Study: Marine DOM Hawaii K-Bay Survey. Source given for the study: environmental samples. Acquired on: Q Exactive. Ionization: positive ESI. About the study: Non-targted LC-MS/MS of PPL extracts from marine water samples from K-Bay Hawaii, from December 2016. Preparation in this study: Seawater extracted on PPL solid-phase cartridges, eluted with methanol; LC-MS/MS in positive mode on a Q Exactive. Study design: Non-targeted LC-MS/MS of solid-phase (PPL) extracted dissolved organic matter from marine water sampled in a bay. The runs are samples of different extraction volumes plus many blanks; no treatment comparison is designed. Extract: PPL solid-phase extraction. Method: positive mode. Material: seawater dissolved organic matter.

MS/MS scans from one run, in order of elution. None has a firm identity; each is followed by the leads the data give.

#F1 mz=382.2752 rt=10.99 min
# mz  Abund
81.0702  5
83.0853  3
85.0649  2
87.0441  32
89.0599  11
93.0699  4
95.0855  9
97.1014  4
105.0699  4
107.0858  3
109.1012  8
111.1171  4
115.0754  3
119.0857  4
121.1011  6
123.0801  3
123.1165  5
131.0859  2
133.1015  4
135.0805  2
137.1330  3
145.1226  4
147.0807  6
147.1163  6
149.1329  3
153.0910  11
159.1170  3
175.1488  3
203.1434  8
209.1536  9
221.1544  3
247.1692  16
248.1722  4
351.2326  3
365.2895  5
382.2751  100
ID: Fragments with one fitting formula: 159.1170 C12H15+, 149.1329 C11H17+, 137.1330 C10H17+, 133.1015 C10H13+, 131.0859 C10H11+, 123.1165 C9H15+, 121.1011 C9H13+, 119.0857 C9H11+, 111.1171 C8H15+, 109.1012 C8H13+, 107.0858 C8H11+, 105.0699 C8H9+, 97.1014 C7H13+, 95.0855 C7H11+, 93.0699 C7H9+, 89.0599 C4H9O2+, 87.0441 C4H7O2+, 83.0853 C6H11+, 81.0702 C6H9+. Possible markers: 89.0599 (polyethylene glycol unit).

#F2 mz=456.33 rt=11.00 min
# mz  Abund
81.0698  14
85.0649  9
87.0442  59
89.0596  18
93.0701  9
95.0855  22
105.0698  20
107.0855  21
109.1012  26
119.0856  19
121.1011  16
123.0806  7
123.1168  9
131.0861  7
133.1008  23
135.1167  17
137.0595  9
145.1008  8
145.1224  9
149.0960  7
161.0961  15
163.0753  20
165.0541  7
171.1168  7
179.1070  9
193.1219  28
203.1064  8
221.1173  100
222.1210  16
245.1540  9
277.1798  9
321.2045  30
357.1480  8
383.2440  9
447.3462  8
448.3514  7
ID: Fragments with one fitting formula: 171.1168 C13H15+, 145.1008 C11H13+, 135.1167 C10H15+, 133.1008 C10H13+, 131.0861 C10H11+, 123.1168 C9H15+, 121.1011 C9H13+, 119.0856 C9H11+, 109.1012 C8H13+, 107.0855 C8H11+, 105.0698 C8H9+, 95.0855 C7H11+, 93.0701 C7H9+, 89.0596 C4H9O2+, 87.0442 C4H7O2+, 81.0698 C6H9+. Possible markers: 89.0596 (polyethylene glycol unit).

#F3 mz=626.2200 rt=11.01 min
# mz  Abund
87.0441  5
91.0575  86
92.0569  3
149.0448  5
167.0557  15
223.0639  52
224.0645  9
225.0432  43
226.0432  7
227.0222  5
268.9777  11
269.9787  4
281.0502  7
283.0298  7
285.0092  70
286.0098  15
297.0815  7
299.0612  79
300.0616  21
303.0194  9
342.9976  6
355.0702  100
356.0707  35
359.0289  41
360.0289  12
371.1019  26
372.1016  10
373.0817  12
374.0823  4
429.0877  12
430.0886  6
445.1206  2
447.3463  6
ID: Reads as siloxane background ion. (p = 0.95)

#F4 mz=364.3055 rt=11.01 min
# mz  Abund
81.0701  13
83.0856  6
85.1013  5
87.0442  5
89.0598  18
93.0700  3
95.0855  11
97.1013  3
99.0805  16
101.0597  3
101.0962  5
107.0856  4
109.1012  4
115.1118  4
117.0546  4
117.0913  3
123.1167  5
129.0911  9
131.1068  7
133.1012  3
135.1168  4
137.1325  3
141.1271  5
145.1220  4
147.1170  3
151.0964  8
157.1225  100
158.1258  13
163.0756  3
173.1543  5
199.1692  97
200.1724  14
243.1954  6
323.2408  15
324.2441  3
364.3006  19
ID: Fragments with one fitting formula: 95.0855 C7H11+, 89.0598 C4H9O2+, 85.1013 C6H13+, 83.0856 C6H11+, 81.0701 C6H9+. Possible markers: 89.0598 (polyethylene glycol unit).

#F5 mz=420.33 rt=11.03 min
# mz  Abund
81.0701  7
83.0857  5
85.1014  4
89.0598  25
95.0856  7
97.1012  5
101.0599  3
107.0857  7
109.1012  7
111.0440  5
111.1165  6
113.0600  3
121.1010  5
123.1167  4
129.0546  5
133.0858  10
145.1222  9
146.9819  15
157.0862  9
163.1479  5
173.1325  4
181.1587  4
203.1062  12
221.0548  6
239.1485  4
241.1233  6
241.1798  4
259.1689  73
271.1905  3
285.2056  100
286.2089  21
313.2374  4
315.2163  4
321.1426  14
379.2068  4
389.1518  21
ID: Fragments with one fitting formula: 163.1479 C12H19+, 111.1165 C8H15+, 109.1012 C8H13+, 107.0857 C8H11+, 95.0856 C7H11+, 89.0598 C4H9O2+, 83.0857 C6H11+, 81.0701 C6H9+. Possible markers: 89.0598 (polyethylene glycol unit).

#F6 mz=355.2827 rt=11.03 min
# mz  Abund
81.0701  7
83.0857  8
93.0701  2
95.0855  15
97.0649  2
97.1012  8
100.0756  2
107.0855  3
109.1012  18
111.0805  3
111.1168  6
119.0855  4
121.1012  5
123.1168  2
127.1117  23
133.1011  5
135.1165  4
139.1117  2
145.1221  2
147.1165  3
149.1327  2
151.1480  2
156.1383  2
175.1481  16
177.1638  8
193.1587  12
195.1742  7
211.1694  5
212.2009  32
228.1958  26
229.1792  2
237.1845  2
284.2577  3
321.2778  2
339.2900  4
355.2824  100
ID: Fragments with one fitting formula: 151.1480 C11H19+, 149.1327 C11H17+, 147.1165 C11H15+, 135.1165 C10H15+, 133.1011 C10H13+, 123.1168 C9H15+, 121.1012 C9H13+, 119.0855 C9H11+, 111.1168 C8H15+, 109.1012 C8H13+, 107.0855 C8H11+, 97.1012 C7H13+, 95.0855 C7H11+, 93.0701 C7H9+, 83.0857 C6H11+, 81.0701 C6H9+.

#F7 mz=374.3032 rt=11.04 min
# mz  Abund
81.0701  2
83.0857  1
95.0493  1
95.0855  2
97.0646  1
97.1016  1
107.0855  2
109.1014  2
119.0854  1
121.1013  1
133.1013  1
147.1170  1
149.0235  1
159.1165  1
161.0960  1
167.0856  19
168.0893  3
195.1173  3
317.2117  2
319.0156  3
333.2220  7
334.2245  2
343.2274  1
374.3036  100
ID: Fragments with one fitting formula: 133.1013 C10H13+, 109.1014 C8H13+, 107.0855 C8H11+, 95.0855 C7H11+, 81.0701 C6H9+.

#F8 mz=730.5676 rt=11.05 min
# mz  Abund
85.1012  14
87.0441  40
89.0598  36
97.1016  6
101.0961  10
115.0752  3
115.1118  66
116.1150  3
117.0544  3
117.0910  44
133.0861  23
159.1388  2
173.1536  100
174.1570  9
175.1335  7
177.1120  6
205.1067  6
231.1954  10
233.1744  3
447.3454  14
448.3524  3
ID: Fragments with one fitting formula: 97.1016 C7H13+, 89.0598 C4H9O2+, 87.0441 C4H7O2+, 85.1012 C6H13+. Possible markers: 89.0598 (polyethylene glycol unit).

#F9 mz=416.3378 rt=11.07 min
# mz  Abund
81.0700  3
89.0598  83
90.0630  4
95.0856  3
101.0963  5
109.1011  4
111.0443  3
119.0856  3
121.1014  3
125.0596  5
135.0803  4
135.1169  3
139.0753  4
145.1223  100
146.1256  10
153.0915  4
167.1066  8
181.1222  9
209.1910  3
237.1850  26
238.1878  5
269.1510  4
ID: Fragments with one fitting formula: 89.0598 C4H9O2+. Possible markers: 89.0598 (polyethylene glycol unit).

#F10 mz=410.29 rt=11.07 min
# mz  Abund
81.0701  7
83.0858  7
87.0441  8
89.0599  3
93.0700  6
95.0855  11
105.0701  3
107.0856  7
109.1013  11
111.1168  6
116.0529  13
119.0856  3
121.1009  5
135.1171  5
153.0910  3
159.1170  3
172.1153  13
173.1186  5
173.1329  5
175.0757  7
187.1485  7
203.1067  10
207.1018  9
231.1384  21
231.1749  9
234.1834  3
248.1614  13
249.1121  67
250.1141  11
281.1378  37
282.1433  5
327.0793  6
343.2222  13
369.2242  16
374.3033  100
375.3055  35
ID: Fragments with one fitting formula: 173.1329 C13H17+, 135.1171 C10H15+, 121.1009 C9H13+, 111.1168 C8H15+, 109.1013 C8H13+, 107.0856 C8H11+, 95.0855 C7H11+, 93.0700 C7H9+, 87.0441 C4H7O2+, 83.0858 C6H11+, 81.0701 C6H9+.

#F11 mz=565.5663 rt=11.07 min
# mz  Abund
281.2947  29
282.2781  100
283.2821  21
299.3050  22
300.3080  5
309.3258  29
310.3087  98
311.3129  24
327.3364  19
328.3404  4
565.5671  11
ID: No confident match or formula.

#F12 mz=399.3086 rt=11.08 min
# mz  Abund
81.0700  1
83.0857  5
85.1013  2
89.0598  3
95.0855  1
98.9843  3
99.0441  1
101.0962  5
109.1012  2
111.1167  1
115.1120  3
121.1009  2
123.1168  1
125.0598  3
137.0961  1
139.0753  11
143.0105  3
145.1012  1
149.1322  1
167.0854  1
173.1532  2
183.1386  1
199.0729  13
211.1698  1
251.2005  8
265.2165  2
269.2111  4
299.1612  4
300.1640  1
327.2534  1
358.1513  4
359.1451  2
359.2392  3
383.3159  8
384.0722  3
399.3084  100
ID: Fragments with one fitting formula: 149.1322 C11H17+, 145.1012 C11H13+, 123.1168 C9H15+, 121.1009 C9H13+, 111.1167 C8H15+, 109.1012 C8H13+, 95.0855 C7H11+, 89.0598 C4H9O2+, 85.1013 C6H13+, 83.0857 C6H11+, 81.0700 C6H9+. Possible markers: 89.0598 (polyethylene glycol unit).

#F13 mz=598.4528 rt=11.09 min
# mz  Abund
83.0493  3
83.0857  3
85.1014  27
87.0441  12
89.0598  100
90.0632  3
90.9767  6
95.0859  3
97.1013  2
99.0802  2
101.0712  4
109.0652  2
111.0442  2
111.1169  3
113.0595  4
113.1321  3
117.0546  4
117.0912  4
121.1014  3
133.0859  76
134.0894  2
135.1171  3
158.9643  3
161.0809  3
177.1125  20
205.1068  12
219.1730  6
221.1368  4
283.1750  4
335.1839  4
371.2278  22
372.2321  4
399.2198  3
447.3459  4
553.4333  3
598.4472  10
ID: Fragments with one fitting formula: 89.0598 C4H9O2+, 87.0441 C4H7O2+, 85.1014 C6H13+. Possible markers: 89.0598 (polyethylene glycol unit).

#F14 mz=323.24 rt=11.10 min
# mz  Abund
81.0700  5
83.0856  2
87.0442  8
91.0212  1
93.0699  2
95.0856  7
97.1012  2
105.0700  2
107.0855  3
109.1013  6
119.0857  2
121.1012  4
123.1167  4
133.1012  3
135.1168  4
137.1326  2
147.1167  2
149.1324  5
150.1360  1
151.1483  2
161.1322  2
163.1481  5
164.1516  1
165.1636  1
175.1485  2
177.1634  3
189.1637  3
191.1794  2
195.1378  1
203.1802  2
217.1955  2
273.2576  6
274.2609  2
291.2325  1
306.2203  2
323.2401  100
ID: Fragments with one fitting formula: 165.1636 C12H21+, 163.1481 C12H19+, 161.1322 C12H17+, 151.1483 C11H19+, 149.1324 C11H17+, 147.1167 C11H15+, 137.1326 C10H17+, 135.1168 C10H15+, 133.1012 C10H13+, 123.1167 C9H15+, 121.1012 C9H13+, 119.0857 C9H11+, 109.1013 C8H13+, 107.0855 C8H11+, 105.0700 C8H9+, 97.1012 C7H13+, 95.0856 C7H11+, 93.0699 C7H9+, 87.0442 C4H7O2+, 83.0856 C6H11+, 81.0700 C6H9+.

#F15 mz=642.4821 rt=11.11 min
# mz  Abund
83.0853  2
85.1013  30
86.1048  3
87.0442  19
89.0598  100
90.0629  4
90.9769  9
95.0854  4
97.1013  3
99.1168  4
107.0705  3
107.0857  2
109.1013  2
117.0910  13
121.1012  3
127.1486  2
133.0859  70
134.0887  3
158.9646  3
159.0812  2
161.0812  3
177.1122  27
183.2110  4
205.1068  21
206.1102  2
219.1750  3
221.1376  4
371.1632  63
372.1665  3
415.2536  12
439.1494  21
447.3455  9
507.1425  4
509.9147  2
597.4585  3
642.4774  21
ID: Fragments with one fitting formula: 89.0598 C4H9O2+, 87.0442 C4H7O2+, 85.1013 C6H13+. Possible markers: 89.0598 (polyethylene glycol unit).
